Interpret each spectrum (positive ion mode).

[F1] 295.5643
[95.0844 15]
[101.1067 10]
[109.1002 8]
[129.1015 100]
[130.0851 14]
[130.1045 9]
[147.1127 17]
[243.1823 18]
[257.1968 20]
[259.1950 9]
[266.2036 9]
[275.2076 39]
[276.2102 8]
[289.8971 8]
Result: No annotation. It comes off at 418 s.

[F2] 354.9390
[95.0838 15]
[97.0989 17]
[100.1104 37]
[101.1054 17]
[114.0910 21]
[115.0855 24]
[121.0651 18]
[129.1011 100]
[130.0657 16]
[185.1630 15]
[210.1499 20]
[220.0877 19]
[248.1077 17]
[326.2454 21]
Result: Small ions: 115.0855 C5H11N2O+, 101.1054 C5H13N2+, 100.1104 C6H14N+, 97.0989 C7H13+. It comes off at 430 s.

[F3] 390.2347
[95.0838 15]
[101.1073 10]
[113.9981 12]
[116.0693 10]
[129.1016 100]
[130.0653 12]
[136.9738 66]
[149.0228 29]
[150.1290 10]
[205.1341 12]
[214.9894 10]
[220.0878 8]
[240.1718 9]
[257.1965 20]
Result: Ion formula probably C21H32N3O4+. This scan alone may not settle the call. It comes off at 423 s.

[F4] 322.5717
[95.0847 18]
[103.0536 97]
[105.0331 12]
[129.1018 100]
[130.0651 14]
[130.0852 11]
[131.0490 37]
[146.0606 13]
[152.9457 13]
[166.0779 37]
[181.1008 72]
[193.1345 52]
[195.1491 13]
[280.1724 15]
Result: Unassigned. It comes off at 412 s.

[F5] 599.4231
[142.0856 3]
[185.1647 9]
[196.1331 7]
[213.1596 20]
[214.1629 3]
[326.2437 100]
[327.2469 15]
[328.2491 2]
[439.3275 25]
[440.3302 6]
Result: Tentatively Rhabdopeptide I, CNC(C(=O)NC(C(=O)N(C)C(C(=O)N(C)C(C(=O)NCCc1c[nH]c2ccccc12)C(C)C)C(C)C)C(C)C)C(C)C or a related isomer (C33H54N6O4, [M+H]+). Likely class: Carboxylic acids and derivatives. It comes off at 432 s.
Structure candidates for C33H54N6O4 [M+H]+, most likely first: Rhabdopeptide I, CNC(C(=O)NC(C(=O)N(C)C(C(=O)N(C)C(C(=O)NCCc1c[nH]c2ccccc12)C(C)C)C(C)C)C(C)C)C(C)C (0.53) | CC(C)C(N)C(=O)N(C)C(C(=O)N(C)C(C(=O)N(C)C(C(=O)NCCc1c[nH]c2ccccc12)C(C)C)C(C)C)C(C)C (in silico) (0.03) | not listed (0.44)

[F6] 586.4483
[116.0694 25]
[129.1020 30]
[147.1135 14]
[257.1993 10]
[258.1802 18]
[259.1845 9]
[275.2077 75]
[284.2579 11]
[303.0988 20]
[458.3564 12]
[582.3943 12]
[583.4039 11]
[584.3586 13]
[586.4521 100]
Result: Small ions: 116.0694 C5H10NO2+. It comes off at 430 s.

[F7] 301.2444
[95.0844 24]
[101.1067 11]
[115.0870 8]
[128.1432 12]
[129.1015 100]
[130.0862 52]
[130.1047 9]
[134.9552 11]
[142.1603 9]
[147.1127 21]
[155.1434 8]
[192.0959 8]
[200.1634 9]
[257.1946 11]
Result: [M+H]+ of C16H32N2O3; best candidate, uncertain: Lys-C10:0, CCCCCCCCCC(=O)NC(CCCCN)C(=O)O. Likely class: Carboxylic acids and derivatives. This scan alone may not settle the call. It comes off at 411 s.
Structure candidates for C16H32N2O3 [M+H]+, most likely first: Lys-C10:0, CCCCCCCCCC(=O)NC(CCCCN)C(=O)O (0.65) | not listed (0.35)

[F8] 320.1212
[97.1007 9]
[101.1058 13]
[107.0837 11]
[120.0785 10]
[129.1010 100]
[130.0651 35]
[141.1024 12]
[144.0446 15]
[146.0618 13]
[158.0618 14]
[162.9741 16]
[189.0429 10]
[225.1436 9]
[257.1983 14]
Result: Small ions: 101.1058 C5H13N2+, 97.1007 C7H13+. It comes off at 429 s.

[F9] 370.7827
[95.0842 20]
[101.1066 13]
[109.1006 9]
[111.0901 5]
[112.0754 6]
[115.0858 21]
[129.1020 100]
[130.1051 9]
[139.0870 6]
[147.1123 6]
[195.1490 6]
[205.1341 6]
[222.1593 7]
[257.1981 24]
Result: Small ions: 115.0858 C5H11N2O+, 101.1066 C5H13N2+. It comes off at 406 s.

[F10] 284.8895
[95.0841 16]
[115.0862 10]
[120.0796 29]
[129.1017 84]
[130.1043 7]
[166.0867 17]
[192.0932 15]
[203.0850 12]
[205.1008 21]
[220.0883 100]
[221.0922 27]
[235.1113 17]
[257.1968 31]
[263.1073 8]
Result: Unknown. It comes off at 422 s.

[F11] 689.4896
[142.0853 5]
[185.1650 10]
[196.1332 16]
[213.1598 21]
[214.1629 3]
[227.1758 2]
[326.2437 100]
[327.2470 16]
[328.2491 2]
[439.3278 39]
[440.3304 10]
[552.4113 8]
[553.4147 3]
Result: Ion C37H65N6O6+, likely [M+H]+ of C37H64N6O6; structure open. It comes off at 413 s.
Structure candidates for C37H64N6O6 [M+H]+, most likely first: CNC(C(=O)NC(C(=O)N(C)C(C(=O)N(C)C(C(=O)N(C)C(C(=O)NCCc1ccc(O)cc1)C(C)C)C(C)C)C(C)C)C(C)C)C(C)C (0.08) | CNC(C(=O)NC(C(=O)N(C)C(C(=O)N(C)C(C(=O)N(C)C(C(=O)NCC(O)c1ccccc1)C(C)C)C(C)C)C(C)C)C(C)C)C(C)C (0.07) | CNC(C(=O)NC(C(=O)N(C)C(C(=O)N(C)C(C(=O)N(C)C(C(=O)NCCc1ccccc1O)C(C)C)C(C)C)C(C)C)C(C)C)C(C)C (in silico) (0.05) | CNC(C(=O)NC(C(=O)N(C)C(C(=O)N(C)C(C(=O)N(C)C(C(=O)NCCc1cccc(O)c1)C(C)C)C(C)C)C(C)C)C(C)C)C(C)C (in silico) (0.03) | not listed (0.77)

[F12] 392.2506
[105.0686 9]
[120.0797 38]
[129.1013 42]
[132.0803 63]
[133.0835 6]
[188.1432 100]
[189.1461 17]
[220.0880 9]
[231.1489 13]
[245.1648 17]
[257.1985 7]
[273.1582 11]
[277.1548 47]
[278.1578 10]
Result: Tentatively Phe-Leu-Ile, CCC(C)C(NC(=O)C(CC(C)C)NC(=O)C(N)Cc1ccccc1)C(=O)O or a related isomer (C21H33N3O4, [M+H]+). This scan alone may not settle the call. It comes off at 416 s.
Structure candidates for C21H33N3O4 [M+H]+, most likely first: Phe-Leu-Ile, CCC(C)C(NC(=O)C(CC(C)C)NC(=O)C(N)Cc1ccccc1)C(=O)O (0.06) | Phe-Leu-Leu, CC(C)CC(NC(=O)C(CC(C)C)NC(=O)C(N)Cc1ccccc1)C(=O)O (0.04) | Phe-Ile-Ile, CCC(C)C(NC(=O)C(NC(=O)C(N)Cc1ccccc1)C(C)CC)C(=O)O (0.04) | not listed (0.86)

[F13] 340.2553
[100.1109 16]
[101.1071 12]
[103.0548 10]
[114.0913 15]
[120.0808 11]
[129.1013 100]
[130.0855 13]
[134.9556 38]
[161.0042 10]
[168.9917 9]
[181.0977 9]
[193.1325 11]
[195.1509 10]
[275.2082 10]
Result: Small ions: 101.1071 C5H13N2+, 100.1109 C6H14N+. It comes off at 422 s.

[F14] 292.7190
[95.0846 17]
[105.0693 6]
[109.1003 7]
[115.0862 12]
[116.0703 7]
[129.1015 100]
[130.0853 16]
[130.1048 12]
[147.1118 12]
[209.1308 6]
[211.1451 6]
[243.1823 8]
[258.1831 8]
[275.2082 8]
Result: No annotation. It comes off at 425 s.

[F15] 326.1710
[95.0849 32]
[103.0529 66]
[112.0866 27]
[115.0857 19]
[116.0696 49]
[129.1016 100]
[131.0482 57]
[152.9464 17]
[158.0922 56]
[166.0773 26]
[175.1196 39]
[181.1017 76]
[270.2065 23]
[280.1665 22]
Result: Reads as calcium adduct ion (CaC14H31O4Na+). It comes off at 415 s.

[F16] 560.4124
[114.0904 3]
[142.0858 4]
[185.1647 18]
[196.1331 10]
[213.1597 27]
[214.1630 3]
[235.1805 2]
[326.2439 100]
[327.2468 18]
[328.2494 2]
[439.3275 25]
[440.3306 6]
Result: Main product ions: 213.1597 C11H21N2O2+, 196.1331 C11H18NO2+, 185.1647 C10H21N2O+, 142.0858 C7H12NO2+. Tentatively CNC(C(=O)NC(C(=O)N(C)C(C(=O)N(C)C(C(=O)NCCc1ccccc1)C(C)C)C(C)C)C(C)C)C(C)C or a related isomer (C31H53N5O4, [M+H]+). Likely class: Carboxylic acids and derivatives. It comes off at 437 s.
Structure candidates for C31H53N5O4 [M+H]+, most likely first: CNC(C(=O)NC(C(=O)N(C)C(C(=O)N(C)C(C(=O)NCCc1ccccc1)C(C)C)C(C)C)C(C)C)C(C)C (0.55) | CC(C)C(N)C(=O)N(C)C(C(=O)N(C)C(C(=O)N(C)C(C(=O)NCCc1ccccc1)C(C)C)C(C)C)C(C)C (in silico) (0.04) | not listed (0.41)

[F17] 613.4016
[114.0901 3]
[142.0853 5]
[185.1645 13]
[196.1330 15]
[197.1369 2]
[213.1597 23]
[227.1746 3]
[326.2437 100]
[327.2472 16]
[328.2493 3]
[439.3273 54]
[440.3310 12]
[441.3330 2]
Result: Ion formula probably C33H53N6O5+. It comes off at 405 s.
Structure candidates for C33H52N6O5 [M+H]+, most likely first: CNC(C(=O)NC(C(=O)N(C)C(C(=O)N(C)C(C(=O)NCC(=O)c1c[nH]c2ccccc12)C(C)C)C(C)C)C(C)C)C(C)C (in silico) (0.12) | not listed (0.88)

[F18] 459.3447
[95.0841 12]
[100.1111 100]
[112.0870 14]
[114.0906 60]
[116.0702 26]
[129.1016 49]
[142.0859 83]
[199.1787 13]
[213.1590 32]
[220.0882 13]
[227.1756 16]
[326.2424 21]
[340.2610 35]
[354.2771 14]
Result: Small ions: 116.0702 C5H10NO2+, 100.1111 C6H14N+. It comes off at 407 s.

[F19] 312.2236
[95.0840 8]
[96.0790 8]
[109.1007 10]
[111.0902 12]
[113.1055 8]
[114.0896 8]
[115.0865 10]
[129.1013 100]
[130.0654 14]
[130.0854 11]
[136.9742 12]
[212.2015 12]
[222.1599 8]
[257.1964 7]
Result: Small ions: 115.0865 C5H11N2O+, 113.1055 C6H13N2+. It comes off at 425 s.

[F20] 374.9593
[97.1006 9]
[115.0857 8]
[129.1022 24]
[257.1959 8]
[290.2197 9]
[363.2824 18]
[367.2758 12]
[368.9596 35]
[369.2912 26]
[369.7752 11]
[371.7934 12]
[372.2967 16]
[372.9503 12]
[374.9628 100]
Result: Small ions: 115.0857 C5H11N2O+, 97.1006 C7H13+. It comes off at 434 s.

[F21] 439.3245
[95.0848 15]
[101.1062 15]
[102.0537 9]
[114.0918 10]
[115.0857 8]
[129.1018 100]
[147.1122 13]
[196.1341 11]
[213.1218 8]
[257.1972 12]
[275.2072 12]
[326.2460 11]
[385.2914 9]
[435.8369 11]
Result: Formula candidates: C23H43N4O4+, score 0.09. Small ions: 115.0857 C5H11N2O+, 102.0537 C4H8NO2+, 101.1062 C5H13N2+. It comes off at 406 s.

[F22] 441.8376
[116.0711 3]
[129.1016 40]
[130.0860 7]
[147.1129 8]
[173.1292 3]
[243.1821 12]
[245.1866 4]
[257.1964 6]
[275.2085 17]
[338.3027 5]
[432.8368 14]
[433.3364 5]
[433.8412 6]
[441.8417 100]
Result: Small ions: 116.0711 C5H10NO2+. It comes off at 419 s.

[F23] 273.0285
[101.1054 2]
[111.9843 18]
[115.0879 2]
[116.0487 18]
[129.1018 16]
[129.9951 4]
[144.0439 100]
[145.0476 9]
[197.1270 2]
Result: Ion C13H9N2O3S+, likely [M+H]+ of C13H8N2O3S; structure open. Likely class: Indoles and derivatives. This scan alone may not settle the call. It comes off at 414 s.
Structure candidates for C13H8N2O3S [M+H]+, most likely first: Indolokine A5, O=C(O)c1csc(C(=O)c2c[nH]c3ccccc23)n1 (0.39) | 1H-indole-3-carbonyl 1,3-thiazole-4-carboxylate, O=C(OC(=O)c1c[nH]c2ccccc12)c1cscn1 (0.06) | not listed (0.55)

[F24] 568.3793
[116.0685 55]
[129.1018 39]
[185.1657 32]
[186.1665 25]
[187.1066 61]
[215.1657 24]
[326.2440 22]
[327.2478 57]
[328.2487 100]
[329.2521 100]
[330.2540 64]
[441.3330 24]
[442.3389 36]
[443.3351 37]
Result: Ion C30H51N5NaO4+, likely [M+Na]+ of C30H51N5O4; structure open. Likely class: Carboxylic acids and derivatives. Another ion of the same compound would help confirm this. It comes off at 435 s.

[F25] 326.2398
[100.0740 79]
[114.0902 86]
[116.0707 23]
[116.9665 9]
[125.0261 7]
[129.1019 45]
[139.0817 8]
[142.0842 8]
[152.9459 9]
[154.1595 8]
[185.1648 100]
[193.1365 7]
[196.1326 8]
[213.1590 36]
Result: Ion formula probably C17H32N3O3+. May be an in-source fragment. It comes off at 431 s.

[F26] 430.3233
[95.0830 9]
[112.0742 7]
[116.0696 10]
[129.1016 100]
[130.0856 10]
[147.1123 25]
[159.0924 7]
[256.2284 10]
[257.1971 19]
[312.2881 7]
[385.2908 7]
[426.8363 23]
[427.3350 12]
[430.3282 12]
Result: Formula candidates: C22H44N3O5+, score 0.10. Small ions: 116.0696 C5H10NO2+. It comes off at 417 s.

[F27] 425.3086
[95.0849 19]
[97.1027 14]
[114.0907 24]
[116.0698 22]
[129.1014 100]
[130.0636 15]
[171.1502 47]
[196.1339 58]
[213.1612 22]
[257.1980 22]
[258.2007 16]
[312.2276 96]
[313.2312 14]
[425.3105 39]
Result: Formula candidates: C22H41N4O4+, score 0.09. Small ions: 171.1502 C9H19N2O+, 116.0698 C5H10NO2+. It comes off at 432 s.

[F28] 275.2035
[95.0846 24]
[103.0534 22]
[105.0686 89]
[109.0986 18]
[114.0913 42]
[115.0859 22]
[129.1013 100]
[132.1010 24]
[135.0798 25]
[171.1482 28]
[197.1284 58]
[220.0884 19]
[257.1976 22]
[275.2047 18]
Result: Unknown. It comes off at 428 s.

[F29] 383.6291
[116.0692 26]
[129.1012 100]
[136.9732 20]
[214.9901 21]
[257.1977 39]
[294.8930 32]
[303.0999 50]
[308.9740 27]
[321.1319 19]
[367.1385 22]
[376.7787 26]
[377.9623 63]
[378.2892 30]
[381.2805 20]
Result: Small ions: 116.0692 C5H10NO2+. It comes off at 410 s.

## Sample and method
Sample origin: Photorhabdus or Xenorhabdus
Acquired on: impact
Study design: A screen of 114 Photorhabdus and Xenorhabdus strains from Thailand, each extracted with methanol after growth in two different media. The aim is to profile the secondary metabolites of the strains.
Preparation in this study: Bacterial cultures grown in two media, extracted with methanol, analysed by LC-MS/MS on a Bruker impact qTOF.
Extract: methanol
Material: bacterial culture extract
Method: Bruker impact qTOF LC-MS/MS
Data set: PhotoXeno Thai screen
Tags: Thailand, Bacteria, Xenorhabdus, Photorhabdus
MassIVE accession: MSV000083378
